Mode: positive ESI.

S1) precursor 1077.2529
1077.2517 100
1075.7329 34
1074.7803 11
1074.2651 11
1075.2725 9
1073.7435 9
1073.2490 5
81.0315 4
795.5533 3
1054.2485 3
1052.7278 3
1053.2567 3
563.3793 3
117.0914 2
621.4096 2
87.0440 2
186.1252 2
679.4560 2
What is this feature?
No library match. No confident formula. Small ions: 117.0914 C6H13O2+, 87.0440 C4H7O2+. Retention time: 10.8 min.

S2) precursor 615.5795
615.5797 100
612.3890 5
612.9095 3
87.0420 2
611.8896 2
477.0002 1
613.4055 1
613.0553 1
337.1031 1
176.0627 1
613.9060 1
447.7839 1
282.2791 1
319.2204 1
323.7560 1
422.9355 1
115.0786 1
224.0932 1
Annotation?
Ion formula probably C38H76N2NaO2+. This ion alone may not settle the call. Retention time: 10.8 min.

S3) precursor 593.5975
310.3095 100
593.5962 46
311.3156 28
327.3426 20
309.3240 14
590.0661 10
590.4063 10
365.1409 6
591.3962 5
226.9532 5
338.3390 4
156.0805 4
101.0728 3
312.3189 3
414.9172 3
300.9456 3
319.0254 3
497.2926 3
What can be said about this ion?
Tentatively CCCCCCCCCCCCCCCCCC(=O)NCCNC(=O)CCCCCCCCCCCCCCCCC or a related isomer (C38H76N2O2, [M+H]+). This scan alone may not settle the call. Estimated probability 0.62. Retention time: 10.9 min.
Fragment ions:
- 310.3095: C20H40NO+
- 593.5962: precursor
Candidates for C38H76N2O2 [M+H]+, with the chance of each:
- CCCCCCCCCCCCCCCCCC(=O)NCCNC(=O)CCCCCCCCCCCCCCCCC (62%)
- CC(C)CCCCCCCCCCCCCCC(=O)NCCNC(=O)CCCCCCCCCCCCCCC(C)C (7%)
- none of these (31%)

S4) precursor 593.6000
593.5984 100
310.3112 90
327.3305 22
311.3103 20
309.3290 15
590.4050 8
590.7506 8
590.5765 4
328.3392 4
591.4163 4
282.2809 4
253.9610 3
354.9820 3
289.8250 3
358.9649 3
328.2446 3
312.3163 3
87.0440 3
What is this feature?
Tentatively CCCCCCCCCCCCCCCCCC(=O)NCCNC(=O)CCCCCCCCCCCCCCCCC or a related isomer (C38H76N2O2, [M+H]+). This scan alone may not settle the call. Estimated probability 0.63. Retention time: 10.9 min.
Fragment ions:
- 310.3112: C20H40NO+
- 593.5984: precursor
Candidates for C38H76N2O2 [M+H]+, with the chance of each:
- CCCCCCCCCCCCCCCCCC(=O)NCCNC(=O)CCCCCCCCCCCCCCCCC (63%)
- none of these (37%)

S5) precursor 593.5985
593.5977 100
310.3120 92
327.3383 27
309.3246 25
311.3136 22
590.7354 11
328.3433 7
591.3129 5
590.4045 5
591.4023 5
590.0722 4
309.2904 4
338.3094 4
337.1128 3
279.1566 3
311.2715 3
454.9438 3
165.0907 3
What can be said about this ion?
Ion formula probably C38H77N2O2+. This scan alone may not settle the call. Retention time: 10.9 min.

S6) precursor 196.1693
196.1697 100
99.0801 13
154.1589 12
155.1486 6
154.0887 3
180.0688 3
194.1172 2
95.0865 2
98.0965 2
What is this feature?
Ion C12H22NO+, likely [M+H]+ of C12H21NO; structure open. This scan alone may not settle the call. Estimated probability 0.78. Retention time: 11.0 min.
Fragment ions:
- 98.0965: C6H12N+ (C6H10O lost)
- 99.0801: C6H11O+ (C6H11N lost)
- 154.1589: C10H20N+ (C2H2O lost)
- 196.1697: precursor

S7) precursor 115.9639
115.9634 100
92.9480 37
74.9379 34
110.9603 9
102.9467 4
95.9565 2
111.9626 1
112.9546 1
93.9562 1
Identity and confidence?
Reads as inorganic or metal-containing ion. Estimated probability 0.80. Retention time: 11.1 min.

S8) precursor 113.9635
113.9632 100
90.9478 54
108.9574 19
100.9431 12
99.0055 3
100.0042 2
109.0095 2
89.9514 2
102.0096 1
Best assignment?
Reads as inorganic or metal-containing ion. Estimated probability 0.80. Retention time: 11.1 min.

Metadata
Species: Homo sapiens
Instrument: maXis
Study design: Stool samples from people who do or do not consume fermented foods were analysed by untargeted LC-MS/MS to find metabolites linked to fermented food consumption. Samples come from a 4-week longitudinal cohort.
Material: feces
Title: Danone fermentation study
MassIVE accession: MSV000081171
